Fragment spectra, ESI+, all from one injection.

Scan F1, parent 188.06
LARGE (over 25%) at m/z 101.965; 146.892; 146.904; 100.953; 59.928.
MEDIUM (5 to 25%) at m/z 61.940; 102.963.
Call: Reads as inorganic or metal-containing ion. A better scan would help confirm this. Retention time: 865 s.

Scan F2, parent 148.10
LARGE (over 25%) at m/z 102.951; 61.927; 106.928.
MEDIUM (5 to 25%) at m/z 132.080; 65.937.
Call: Reads as inorganic or metal-containing ion. A better scan would help confirm this. Retention time: 863 s.

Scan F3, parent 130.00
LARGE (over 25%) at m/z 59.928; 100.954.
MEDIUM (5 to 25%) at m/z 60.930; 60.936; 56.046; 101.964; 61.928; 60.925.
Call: Reads as inorganic or metal-containing ion. Retention time: 864 s.

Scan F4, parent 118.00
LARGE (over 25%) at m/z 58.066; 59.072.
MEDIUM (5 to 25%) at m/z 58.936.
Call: Reads as inorganic or metal-containing ion. A better scan would help confirm this. Retention time: 861 s.

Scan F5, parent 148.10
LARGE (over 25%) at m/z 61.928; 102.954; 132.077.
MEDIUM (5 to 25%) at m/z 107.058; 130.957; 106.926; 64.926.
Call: Reads as inorganic or metal-containing ion. A better scan would help confirm this. Retention time: 866 s.

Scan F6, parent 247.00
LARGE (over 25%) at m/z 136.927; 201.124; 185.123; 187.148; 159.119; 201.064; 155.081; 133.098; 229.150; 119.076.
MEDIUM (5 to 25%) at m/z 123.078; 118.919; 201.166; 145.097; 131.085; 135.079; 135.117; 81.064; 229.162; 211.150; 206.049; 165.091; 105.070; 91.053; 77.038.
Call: Reads as inorganic or metal-containing ion. A better scan would help confirm this. Retention time: 865 s.

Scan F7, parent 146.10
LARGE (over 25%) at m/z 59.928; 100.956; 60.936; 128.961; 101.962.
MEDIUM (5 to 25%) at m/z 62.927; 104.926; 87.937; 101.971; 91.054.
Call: Reads as inorganic or metal-containing ion. Retention time: 864 s.

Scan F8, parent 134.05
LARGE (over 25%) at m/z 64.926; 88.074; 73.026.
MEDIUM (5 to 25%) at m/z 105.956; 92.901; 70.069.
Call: Reads as inorganic or metal-containing ion. Retention time: 863 s.

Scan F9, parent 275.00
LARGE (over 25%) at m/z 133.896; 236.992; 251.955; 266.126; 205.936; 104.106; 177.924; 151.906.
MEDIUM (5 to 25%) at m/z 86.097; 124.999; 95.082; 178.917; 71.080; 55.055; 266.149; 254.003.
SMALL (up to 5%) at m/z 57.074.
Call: Reads as inorganic or metal-containing ion. A better scan would help confirm this. Retention time: 862 s.

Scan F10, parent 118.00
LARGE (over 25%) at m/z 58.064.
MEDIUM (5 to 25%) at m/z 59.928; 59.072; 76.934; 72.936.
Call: Reads as inorganic or metal-containing ion. A better scan would help confirm this. Retention time: 864 s.

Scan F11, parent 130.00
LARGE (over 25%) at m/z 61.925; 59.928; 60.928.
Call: Reads as inorganic or metal-containing ion. Retention time: 859 s.

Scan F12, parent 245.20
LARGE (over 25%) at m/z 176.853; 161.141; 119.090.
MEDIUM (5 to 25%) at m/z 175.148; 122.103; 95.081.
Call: Reads as inorganic or metal-containing ion. A better scan would help confirm this. Retention time: 865 s.

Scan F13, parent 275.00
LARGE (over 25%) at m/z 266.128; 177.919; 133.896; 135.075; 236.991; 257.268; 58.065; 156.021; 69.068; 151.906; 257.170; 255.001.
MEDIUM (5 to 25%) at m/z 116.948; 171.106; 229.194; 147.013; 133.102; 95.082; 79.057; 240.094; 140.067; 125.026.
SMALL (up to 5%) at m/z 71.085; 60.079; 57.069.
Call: Reads as inorganic or metal-containing ion. A better scan would help confirm this. Retention time: 865 s.

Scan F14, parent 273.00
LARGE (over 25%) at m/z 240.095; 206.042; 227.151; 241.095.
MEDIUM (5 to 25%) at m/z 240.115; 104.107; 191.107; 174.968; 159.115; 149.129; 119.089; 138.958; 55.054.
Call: Reads as inorganic or metal-containing ion. A better scan would help confirm this. Retention time: 865 s.

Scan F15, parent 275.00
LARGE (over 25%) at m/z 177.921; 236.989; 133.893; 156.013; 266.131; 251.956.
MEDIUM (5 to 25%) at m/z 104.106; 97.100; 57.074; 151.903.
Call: Reads as inorganic or metal-containing ion. A better scan would help confirm this. Retention time: 860 s.

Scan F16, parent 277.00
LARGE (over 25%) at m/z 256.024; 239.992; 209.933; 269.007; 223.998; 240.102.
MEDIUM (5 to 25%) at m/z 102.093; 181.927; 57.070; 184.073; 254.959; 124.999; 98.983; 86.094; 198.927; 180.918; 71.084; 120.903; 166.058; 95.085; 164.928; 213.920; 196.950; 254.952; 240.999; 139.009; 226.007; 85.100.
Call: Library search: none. No formula scored well. By mass alone: 57.070 C4H9+. Retention time: 862 s.

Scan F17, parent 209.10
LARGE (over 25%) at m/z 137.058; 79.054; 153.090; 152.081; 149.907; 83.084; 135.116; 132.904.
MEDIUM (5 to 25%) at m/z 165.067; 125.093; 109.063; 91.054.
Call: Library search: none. No formula scored well. By mass alone: 135.116 C10H15+, 91.054 C7H7+, 79.054 C6H7+. Often a marker: 91.054 (benzyl or tropylium); isomers are possible. Retention time: 865 s.

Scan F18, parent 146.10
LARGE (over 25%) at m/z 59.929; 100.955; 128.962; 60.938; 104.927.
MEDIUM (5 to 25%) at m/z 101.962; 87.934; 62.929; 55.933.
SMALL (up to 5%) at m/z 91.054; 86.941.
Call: Reads as inorganic or metal-containing ion. Retention time: 866 s.

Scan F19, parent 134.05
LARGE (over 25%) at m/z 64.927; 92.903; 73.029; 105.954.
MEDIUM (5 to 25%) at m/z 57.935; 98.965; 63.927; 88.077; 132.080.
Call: Reads as inorganic or metal-containing ion. A better scan would help confirm this. Retention time: 866 s.

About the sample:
Species: Mus musculus
Acquired on: ABI Sciex 5600 TripleTOF
Preparation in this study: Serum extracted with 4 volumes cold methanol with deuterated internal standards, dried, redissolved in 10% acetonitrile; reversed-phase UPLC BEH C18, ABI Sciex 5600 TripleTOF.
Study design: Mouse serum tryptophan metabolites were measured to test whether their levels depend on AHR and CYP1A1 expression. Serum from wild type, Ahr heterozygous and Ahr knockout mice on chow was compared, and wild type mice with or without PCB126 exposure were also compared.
Treatment: none (chow diet)
Material: serum
Genotype: Ahr knockout (Ahr-/-)
Sample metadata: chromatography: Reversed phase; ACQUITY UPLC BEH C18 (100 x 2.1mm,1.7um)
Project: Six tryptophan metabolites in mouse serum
